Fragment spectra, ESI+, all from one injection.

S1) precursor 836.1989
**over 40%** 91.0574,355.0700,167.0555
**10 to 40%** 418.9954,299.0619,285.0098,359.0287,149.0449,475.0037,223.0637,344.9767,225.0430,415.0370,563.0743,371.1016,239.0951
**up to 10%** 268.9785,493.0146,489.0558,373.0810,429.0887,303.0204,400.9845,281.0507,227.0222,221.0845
Likely siloxane background ion. Confidence 0.95. Observed at 13.0 min.

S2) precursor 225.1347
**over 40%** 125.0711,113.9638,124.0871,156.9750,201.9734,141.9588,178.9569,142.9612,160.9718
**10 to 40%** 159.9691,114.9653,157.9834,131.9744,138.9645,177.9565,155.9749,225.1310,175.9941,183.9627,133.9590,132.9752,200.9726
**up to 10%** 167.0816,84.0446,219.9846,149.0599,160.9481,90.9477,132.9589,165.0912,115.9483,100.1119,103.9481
Best ion formula, uncertain: C10H17N4O2+. This ion alone may not settle the call. Some main peaks are unassigned, so the spectrum may be mixed. Observed at 13.1 min.

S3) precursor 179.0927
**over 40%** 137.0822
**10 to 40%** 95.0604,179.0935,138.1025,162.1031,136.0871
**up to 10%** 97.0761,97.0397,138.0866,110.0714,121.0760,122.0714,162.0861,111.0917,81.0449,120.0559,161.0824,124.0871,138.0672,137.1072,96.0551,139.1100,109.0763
Losses from the precursor: C2H2O to 137.0822, HNCO to 136.0871. Likely formula C8H10N4O ([M+H]+, ion C8H11N4O+). Confidence 0.81. Observed at 12.8 min.

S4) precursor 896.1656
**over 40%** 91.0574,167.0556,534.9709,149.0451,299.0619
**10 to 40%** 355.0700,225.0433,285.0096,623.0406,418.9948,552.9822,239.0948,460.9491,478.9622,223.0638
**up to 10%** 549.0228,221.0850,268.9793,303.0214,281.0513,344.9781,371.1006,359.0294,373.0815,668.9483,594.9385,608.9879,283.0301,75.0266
Likely siloxane background ion. This scan alone may not settle the call. Confidence 0.93. Observed at 12.8 min.

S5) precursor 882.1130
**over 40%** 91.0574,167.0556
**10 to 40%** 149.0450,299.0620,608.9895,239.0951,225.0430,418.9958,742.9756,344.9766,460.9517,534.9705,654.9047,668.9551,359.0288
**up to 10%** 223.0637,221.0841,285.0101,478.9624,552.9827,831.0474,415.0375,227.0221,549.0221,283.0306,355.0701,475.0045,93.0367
Likely siloxane background ion. This scan alone may not settle the call. Confidence 0.93. Observed at 12.9 min.

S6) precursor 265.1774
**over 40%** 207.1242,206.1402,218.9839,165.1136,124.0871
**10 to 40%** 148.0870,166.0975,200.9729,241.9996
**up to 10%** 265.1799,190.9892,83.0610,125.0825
Fragments with one fitting formula: 165.1136 C8H13N4+, 148.0870 C8H10N3+, 124.0871 C6H10N3+. Observed at 13.1 min.

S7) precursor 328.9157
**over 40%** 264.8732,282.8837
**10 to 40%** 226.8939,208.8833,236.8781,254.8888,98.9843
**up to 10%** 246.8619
Likely inorganic or metal-containing ion. Confidence 0.80. Observed at 13.2 min.

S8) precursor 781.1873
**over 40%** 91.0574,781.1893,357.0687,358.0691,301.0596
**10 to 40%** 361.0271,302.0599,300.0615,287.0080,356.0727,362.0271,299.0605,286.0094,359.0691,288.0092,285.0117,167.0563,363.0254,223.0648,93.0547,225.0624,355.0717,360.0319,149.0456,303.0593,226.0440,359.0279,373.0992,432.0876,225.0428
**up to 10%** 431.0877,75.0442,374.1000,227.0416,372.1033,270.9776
Fragments with one fitting formula: 167.0563 C6H7N4O2+, 149.0456 C6H5N4O+, 93.0547 C3H9O3+. Observed at 12.9 min.

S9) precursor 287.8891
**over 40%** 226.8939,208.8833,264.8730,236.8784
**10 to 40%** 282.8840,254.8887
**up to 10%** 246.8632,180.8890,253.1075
Likely inorganic or metal-containing ion. Confidence 0.80. Observed at 13.1 min.

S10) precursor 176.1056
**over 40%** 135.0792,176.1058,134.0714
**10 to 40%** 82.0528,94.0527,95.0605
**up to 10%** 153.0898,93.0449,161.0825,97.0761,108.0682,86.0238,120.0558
Fragments with one fitting formula: 161.0825 C8H9N4+, 134.0714 C7H8N3+. Observed at 13.1 min.

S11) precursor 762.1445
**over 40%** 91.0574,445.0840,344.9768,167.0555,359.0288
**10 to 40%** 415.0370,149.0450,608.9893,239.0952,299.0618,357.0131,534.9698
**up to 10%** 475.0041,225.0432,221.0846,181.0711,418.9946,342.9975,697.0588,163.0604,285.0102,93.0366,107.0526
Likely siloxane background ion. Confidence 0.95. Observed at 12.9 min.

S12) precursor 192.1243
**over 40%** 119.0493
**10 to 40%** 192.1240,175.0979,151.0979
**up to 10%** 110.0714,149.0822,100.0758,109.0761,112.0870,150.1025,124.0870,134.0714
Losses from the precursor: NH3 to 175.0979. Best ion formula, uncertain: C9H14N5+. Observed at 13.0 min.

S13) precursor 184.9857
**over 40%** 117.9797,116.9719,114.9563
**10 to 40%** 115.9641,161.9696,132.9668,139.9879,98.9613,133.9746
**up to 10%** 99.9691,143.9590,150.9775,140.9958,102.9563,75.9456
Likely inorganic or metal-containing ion. Confidence 0.80. Observed at 13.1 min.

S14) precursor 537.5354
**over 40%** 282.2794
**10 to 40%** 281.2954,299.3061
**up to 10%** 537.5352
Likely N-[2-(hexadecanoylamino)ethyl]hexadecanamide, CCCCCCCCCCCCCCCC(=O)NCCNC(=O)CCCCCCCCCCCCCCC or a close isomer (C34H68N2O2, [M+H]+). Class: Fatty Acyls. Confidence 0.73. Observed at 13.0 min.
Candidates for C34H68N2O2 [M+H]+, with the chance of each: 0.73 N-[2-(hexadecanoylamino)ethyl]hexadecanamide, CCCCCCCCCCCCCCCC(=O)NCCNC(=O)CCCCCCCCCCCCCCC; 0.04 2-hexyl-N-[2-(2-hexyldecanoylamino)ethyl]decanamide, CCCCCCCCC(CCCCCC)C(=O)NCCNC(=O)C(CCCCCC)CCCCCCCC; 0.23 not listed

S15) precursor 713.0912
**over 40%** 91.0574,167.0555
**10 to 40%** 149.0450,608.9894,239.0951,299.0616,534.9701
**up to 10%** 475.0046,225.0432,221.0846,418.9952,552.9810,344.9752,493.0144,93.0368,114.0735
Likely siloxane background ion. Confidence 0.95. Observed at 12.9 min.

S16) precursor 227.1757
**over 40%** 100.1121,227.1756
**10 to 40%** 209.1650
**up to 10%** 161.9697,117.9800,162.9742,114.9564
Losses from the precursor: H2O to 209.1650. Likely formula C12H22N2O2 ([M+H]+, ion C12H23N2O2+). Confidence 0.89. Observed at 13.2 min.
Candidates for C12H22N2O2 [M+H]+, with the chance of each: 0.44 1,8-diazacyclotetradecane-2,7-dione, O=C1CCCCC(=O)NCCCCCCN1; 0.56 not listed

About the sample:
Source given for the study: environmental samples
Mass spectrometer: Q Exactive
Study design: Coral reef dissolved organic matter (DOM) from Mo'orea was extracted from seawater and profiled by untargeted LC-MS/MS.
Material: seawater DOM (PPL extract)
Setting: coral reef, Mo'orea
Method: Q Exactive LC-MS/MS, PPL extract
Project: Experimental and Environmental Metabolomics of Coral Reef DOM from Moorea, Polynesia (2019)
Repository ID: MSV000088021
